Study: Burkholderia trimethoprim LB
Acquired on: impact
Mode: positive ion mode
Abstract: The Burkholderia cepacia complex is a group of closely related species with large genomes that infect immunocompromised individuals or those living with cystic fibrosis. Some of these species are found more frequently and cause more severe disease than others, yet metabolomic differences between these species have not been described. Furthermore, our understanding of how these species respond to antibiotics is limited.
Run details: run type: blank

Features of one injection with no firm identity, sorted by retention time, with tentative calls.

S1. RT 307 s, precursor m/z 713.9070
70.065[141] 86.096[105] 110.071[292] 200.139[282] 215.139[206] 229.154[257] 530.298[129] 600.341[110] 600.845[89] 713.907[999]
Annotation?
Fragments with one fitting formula: 110.071 C5H8N3+, 86.096 C5H12N+, 70.065 C4H8N+. Often a marker: 110.071 (histidine immonium), 86.096 (leucine or isoleucine immonium), 70.065 (proline immonium); isomers are possible. Formula: undetermined. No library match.

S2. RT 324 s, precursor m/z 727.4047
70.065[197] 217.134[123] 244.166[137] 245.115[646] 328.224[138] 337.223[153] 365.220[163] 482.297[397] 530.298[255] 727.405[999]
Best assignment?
Fragments with one fitting formula: 70.065 C4H8N+. Often a marker: 70.065 (proline immonium); isomers are possible. Formula: undetermined. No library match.

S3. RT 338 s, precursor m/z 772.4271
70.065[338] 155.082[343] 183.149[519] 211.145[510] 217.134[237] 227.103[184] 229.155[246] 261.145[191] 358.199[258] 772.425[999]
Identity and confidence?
Fragments with one fitting formula: 155.082 C7H11N2O2+, 70.065 C4H8N+. Often a marker: 70.065 (proline immonium); isomers are possible. Formula: undetermined. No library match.

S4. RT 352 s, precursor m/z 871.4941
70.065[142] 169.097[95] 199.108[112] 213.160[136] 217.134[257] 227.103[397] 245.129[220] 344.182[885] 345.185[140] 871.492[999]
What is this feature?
Ion C43H67N8O11+, likely [M+H]+ of C43H66N8O11; structure open. Confidence 0.78.
Annotated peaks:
- 70.065 C4H8N+
- 169.097 C8H13N2O2+
- 199.108 C9H15N2O3+
- 213.160 C11H21N2O2+
- 217.134 C13H17N2O+
- 227.103 C10H15N2O4+
- 245.129 C14H17N2O2+
- 871.492 C43H67N8O11+ precursor

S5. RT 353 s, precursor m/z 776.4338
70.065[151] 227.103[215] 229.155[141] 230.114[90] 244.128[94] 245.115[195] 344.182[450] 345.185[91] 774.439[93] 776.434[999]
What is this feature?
Ion C39H59N7NaO8+, likely [M+Na]+ of C39H59N7O8; structure open. This ion alone may not settle the call. Confidence 0.75.
Annotated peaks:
- 70.065 C4H8N+
- 227.103 C10H15N2O4+
- 229.155 C11H21N2O3+
- 776.434 C39H59N7NaO8+ precursor

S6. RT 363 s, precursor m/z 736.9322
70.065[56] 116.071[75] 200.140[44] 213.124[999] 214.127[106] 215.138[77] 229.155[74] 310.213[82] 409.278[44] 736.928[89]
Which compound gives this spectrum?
Fragments with one fitting formula: 116.071 C5H10NO2+, 70.065 C4H8N+. Formula: undetermined. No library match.

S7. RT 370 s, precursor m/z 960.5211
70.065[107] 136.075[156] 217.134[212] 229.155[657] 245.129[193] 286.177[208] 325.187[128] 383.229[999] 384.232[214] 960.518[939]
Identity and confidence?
Ion C49H70N9O11+, likely [M+H]+ of C49H69N9O11; structure open. Confidence 0.86.
Annotated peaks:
- 70.065 C4H8N+
- 136.075 C8H10NO+
- 217.134 C13H17N2O+
- 229.155 C11H21N2O3+
- 245.129 C14H17N2O2+
- 960.518 C49H70N9O11+ precursor

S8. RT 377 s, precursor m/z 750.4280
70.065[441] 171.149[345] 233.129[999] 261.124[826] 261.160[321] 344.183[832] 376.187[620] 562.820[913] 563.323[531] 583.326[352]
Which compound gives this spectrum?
Fragments with one fitting formula: 171.149 C9H19N2O+, 70.065 C4H8N+. Often a marker: 70.065 (proline immonium); isomers are possible. Formula: undetermined. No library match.

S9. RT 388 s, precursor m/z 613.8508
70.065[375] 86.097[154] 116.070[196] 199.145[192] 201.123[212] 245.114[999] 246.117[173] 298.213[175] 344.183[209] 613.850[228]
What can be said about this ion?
Fragments with one fitting formula: 116.070 C5H10NO2+, 86.097 C5H12N+, 70.065 C4H8N+. Often a marker: 86.097 (leucine or isoleucine immonium), 70.065 (proline immonium); isomers are possible. Formula: undetermined. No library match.

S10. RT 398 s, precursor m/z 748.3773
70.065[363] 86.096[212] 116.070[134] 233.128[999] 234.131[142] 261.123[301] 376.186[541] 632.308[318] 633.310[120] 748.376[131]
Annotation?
Ion formula probably C39H51N6O9+. The selected precursor is its M+1 isotope peak. Confidence 0.59.

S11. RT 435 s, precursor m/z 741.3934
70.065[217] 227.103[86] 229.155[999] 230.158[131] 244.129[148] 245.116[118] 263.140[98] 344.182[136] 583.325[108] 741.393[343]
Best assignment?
Fragments with one fitting formula: 70.065 C4H8N+. Often a marker: 70.065 (proline immonium); isomers are possible. Formula: undetermined. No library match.

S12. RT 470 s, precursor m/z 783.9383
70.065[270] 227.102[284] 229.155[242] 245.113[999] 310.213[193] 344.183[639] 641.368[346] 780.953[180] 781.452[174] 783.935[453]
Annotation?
Fragments with one fitting formula: 70.065 C4H8N+. Often a marker: 70.065 (proline immonium); isomers are possible. Formula: undetermined. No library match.

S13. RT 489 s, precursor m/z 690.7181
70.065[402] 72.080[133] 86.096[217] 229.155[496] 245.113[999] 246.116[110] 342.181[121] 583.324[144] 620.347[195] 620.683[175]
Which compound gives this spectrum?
Fragments with one fitting formula: 86.096 C5H12N+, 72.080 C4H10N+, 70.065 C4H8N+. Often a marker: 86.096 (leucine or isoleucine immonium), 70.065 (proline immonium); isomers are possible. Formula: undetermined. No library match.

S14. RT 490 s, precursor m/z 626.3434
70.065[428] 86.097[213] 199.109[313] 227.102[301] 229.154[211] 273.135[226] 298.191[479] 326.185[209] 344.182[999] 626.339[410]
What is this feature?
Fragments with one fitting formula: 86.097 C5H12N+, 70.065 C4H8N+. Often a marker: 86.097 (leucine or isoleucine immonium), 70.065 (proline immonium); isomers are possible. Formula: undetermined. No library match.

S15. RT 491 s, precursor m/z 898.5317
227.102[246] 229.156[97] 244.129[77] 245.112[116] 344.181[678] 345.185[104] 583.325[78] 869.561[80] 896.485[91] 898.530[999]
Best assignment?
Formula: undetermined. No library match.

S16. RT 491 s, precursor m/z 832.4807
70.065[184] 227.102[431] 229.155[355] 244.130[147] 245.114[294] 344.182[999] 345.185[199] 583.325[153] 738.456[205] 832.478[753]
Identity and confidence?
Fragments with one fitting formula: 70.065 C4H8N+. Often a marker: 70.065 (proline immonium); isomers are possible. Formula: undetermined. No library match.

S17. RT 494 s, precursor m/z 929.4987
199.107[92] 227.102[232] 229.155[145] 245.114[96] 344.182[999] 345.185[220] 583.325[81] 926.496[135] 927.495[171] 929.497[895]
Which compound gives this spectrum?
Formula: undetermined. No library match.

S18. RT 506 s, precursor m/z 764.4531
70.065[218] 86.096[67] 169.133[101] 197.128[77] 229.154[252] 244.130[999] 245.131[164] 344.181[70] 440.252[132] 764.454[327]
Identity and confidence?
Ion formula probably C37H62N7O10+. Confidence 0.68.
Annotated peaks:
- 70.065 C4H8N+
- 86.096 C5H12N+
- 169.133 C9H17N2O+
- 197.128 C10H17N2O2+
- 229.154 C11H21N2O3+
- 344.181 C15H26N3O6+
- 764.454 C37H62N7O10+ precursor
